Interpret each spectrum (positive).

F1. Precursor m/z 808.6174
184.0733|100 C5H15NO4P+;
185.0751|4;
749.5037|3;
808.6187|29 C47H87NO7P+ precursor
Annotation: Ion formula probably C47H87NO7P+. Retention time: 498 s.

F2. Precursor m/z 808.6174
184.0734|100 C5H15NO4P+;
185.0766|5;
808.6206|29 C47H87NO7P+ precursor
Annotation: Ion formula probably C47H87NO7P+. Class: Glycerophospholipids. Retention time: 534 s.

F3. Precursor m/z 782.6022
57.0699|8 C4H9+;
60.0808|14 C3H10N+;
85.1011|4 C6H13+;
86.0962|38 C5H12N+;
87.0992|3;
124.9996|16 C2H6O4P+;
146.9806|5;
184.0730|100 C5H15NO4P+;
185.0781|4
Annotation: Ion formula probably C45H85NO7P+. Retention time: 506 s.

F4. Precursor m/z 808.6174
184.0737|100 C5H15NO4P+;
185.0746|6;
808.6210|30 C47H87NO7P+ precursor
Annotation: Ion formula probably C47H87NO7P+. Class: Glycerophospholipids. Retention time: 523 s.

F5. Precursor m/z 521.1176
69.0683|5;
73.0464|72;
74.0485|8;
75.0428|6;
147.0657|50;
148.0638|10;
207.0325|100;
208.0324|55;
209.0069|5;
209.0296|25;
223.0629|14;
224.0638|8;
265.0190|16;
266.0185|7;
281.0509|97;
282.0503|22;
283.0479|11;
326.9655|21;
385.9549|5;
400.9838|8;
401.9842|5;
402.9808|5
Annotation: Reads as siloxane background ion. Retention time: 542 s.

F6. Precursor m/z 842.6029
55.0547|9 C4H7+;
57.0329|23 C3H5O+;
57.0699|86 C4H9+;
60.0808|9 C3H10N+;
67.0546|13 C5H7+;
69.0706|15 C5H9+;
71.0488|5 C4H7O+;
71.0850|41 C5H11+;
72.0884|6;
81.0699|14 C6H9+;
83.0844|17;
85.1009|20 C6H13+;
86.0960|100 C5H12N+;
87.0993|15;
91.0540|8 C7H7+;
95.0845|13 C7H11+;
97.1011|4 C7H13+;
124.9998|13;
146.9812|77 C2H5NaO4P+;
171.1162|6 C13H15+;
184.0728|84;
661.5198|5
Annotation: Ion formula probably C48H86NNaO7P+. A better scan would help confirm this. Retention time: 507 s.

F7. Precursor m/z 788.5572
71.0856|2 C5H11+;
86.0962|7 C5H12N+;
124.9994|2;
146.9811|4 C2H5NaO4P+;
184.0730|52;
185.0746|2;
605.4901|6;
606.4973|2;
729.4827|30 C41H71NaO7P+ loss of C3H9N;
730.4859|16;
731.4880|4;
788.5568|100 C44H80NNaO7P+ precursor
Annotation: Ion formula probably C44H80NNaO7P+. Class: Glycerophospholipids. Retention time: 540 s.

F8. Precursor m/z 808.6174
184.0730|100 C5H15NO4P+;
185.0764|5;
751.5177|4;
808.6147|22 C47H87NO7P+ precursor
Annotation: Ion formula probably C47H87NO7P+. Class: Glycerophospholipids. Retention time: 502 s.

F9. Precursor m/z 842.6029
57.0333|41 C3H5O+;
57.0691|22 C4H9+;
69.0700|9 C5H9+;
71.0723|10;
71.0855|62 C5H11+;
81.0704|7 C6H9+;
85.1005|17 C6H13+;
86.0960|92 C5H12N+;
121.0995|11;
146.9816|83 C2H5NaO4P+;
184.0732|100;
659.5362|42;
660.5396|29;
661.5212|44;
662.5259|19;
663.5270|8;
783.5281|51 C45H77NaO7P+ loss of C3H9N;
784.5306|33;
785.5380|29;
786.5110|10;
786.5417|12;
842.6056|7 C48H86NNaO7P+ precursor
Annotation: Ion formula probably C48H86NNaO7P+. Retention time: 524 s.

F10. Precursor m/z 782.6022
57.0694|5 C4H9+;
60.0805|12 C3H10N+;
69.0690|4 C5H9+;
71.0721|3;
71.0861|4;
86.0960|50 C5H12N+;
98.9832|3;
104.1061|5 C5H14NO+;
124.9994|18 C2H6O4P+;
146.9814|5;
184.0731|100 C5H15NO4P+;
185.0778|6
Annotation: Ion formula probably C45H85NO7P+. Retention time: 493 s.

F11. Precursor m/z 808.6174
184.0729|100 C5H15NO4P+;
185.0758|6;
808.6201|30 C47H87NO7P+ precursor
Annotation: Ion formula probably C47H87NO7P+. Class: Glycerophospholipids. Retention time: 537 s.

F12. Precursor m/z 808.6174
184.0729|100 C5H15NO4P+;
185.0758|5;
808.6191|30 C47H87NO7P+ precursor
Annotation: Ion formula probably C47H87NO7P+. Class: Glycerophospholipids. Retention time: 541 s.

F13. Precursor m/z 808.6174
60.0807|7 C3H10N+;
86.0964|27 C5H12N+;
124.9995|13 C2H6O4P+;
146.9814|4;
184.0732|100 C5H15NO4P+;
185.0765|6
Annotation: Ion formula probably C47H87NO7P+. Retention time: 525 s.

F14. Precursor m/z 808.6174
184.0732|100 C5H15NO4P+;
185.0765|5;
808.6191|29 C47H87NO7P+ precursor
Annotation: Ion formula probably C47H87NO7P+. Class: Glycerophospholipids. Retention time: 525 s.

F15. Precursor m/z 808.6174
60.0808|8 C3H10N+;
86.0962|27 C5H12N+;
124.9995|12 C2H6O4P+;
146.9811|4;
184.0733|100 C5H15NO4P+;
185.0768|6
Annotation: Ion formula probably C47H87NO7P+. Retention time: 531 s.

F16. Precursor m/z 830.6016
86.0967|8 C5H12N+;
124.9980|7;
162.9525|3;
184.0731|97;
184.2125|3;
185.0767|6;
186.0761|4 C8H12NO4+;
282.0510|3;
557.3417|3;
610.8951|3;
625.5509|3;
649.5147|5;
771.5286|24 C44H77NaO7P+ loss of C3H9N;
772.5286|10 C43H76NNaO7P+ loss of C4H10;
773.5380|15;
774.5131|4;
774.5483|14;
775.4983|7;
775.5424|4;
830.6030|100 C47H86NNaO7P+ precursor
Annotation: Ion formula probably C47H86NNaO7P+. Another ion of the same compound would help confirm this. Retention time: 521 s.

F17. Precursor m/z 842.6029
57.0340|5 C3H5O+;
57.0700|24 C4H9+;
71.0485|5 C4H7O+;
71.0855|33 C5H11+;
85.1007|16 C6H13+;
86.0964|75 C5H12N+;
89.0603|6;
146.9814|56 C2H5NaO4P+;
147.9821|5;
184.0731|100;
637.5538|8;
659.5355|25;
660.5377|15;
661.5144|24;
661.5425|24;
662.5211|5 C38H74NNaO4P+;
662.5532|8;
663.5361|10 C44H71O4+;
783.5291|35 C45H77NaO7P+ loss of C3H9N;
784.5328|22 C45H78NaO7P+•;
785.5369|20 C44H77NNaO7P+•;
786.5381|11 C44H78NNaO7P+ loss of C4H8
Annotation: Ion formula probably C48H86NNaO7P+. Retention time: 522 s.

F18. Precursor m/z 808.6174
184.0734|100 C5H15NO4P+;
185.0757|5;
808.6167|32 C47H87NO7P+ precursor
Annotation: Ion formula probably C47H87NO7P+. Class: Glycerophospholipids. Retention time: 520 s.

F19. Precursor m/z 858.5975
86.0954|6 C5H12N+;
87.0992|3;
99.1169|2 C7H15+;
146.9817|5 C2H5NaO4P+;
162.9540|4;
184.0724|27;
185.0780|4;
201.1252|2 C12H18NaO+;
325.0059|4;
597.0079|3;
600.5770|3;
604.2943|3;
662.4019|4;
675.5298|17;
676.5334|2;
677.5344|3;
793.5872|2;
799.5239|18 C45H77NaO8P+ loss of C3H9N;
800.5223|9 C44H76NNaO8P+ loss of C4H10;
801.5284|7 C44H77NNaO8P+•;
802.5286|5;
858.5964|100 C48H86NNaO8P+ precursor
Annotation: Ion formula probably C48H86NNaO8P+. Class: Glycerophospholipids. Retention time: 503 s.

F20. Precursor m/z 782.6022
184.0731|100 C5H15NO4P+;
185.0764|7;
782.6021|32 C45H85NO7P+ precursor
Annotation: Ion formula probably C45H85NO7P+. Retention time: 512 s.

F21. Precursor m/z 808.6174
184.0730|100 C5H15NO4P+;
185.0762|4;
808.6194|25 C47H87NO7P+ precursor
Annotation: Ion formula probably C47H87NO7P+. Class: Glycerophospholipids. Retention time: 504 s.

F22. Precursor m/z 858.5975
67.0543|5 C5H7+;
69.0684|6;
79.0535|5 C6H7+;
85.1008|5 C6H13+;
86.0959|49 C5H12N+;
109.1006|5 C8H13+;
139.1483|5 C10H19+;
146.9809|81 C2H5NaO4P+;
184.0731|100;
654.5518|7;
655.5530|6;
675.5311|58;
676.5344|52;
677.5453|28;
678.5466|21;
799.5197|23;
800.5279|17 C45H78NaO8P+•;
800.5632|9;
801.5202|12;
802.5382|6 C44H78NNaO8P+ loss of C4H8;
812.4949|5;
858.5967|12 C48H86NNaO8P+ precursor
Annotation: Ion formula probably C48H86NNaO8P+. Class: Glycerophospholipids. Retention time: 503 s.

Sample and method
Instrument: 6545 Q-TOF LC/MS
Sample: run type: blank; method: Agilent 6545 Q-TOF LC/MS
Study: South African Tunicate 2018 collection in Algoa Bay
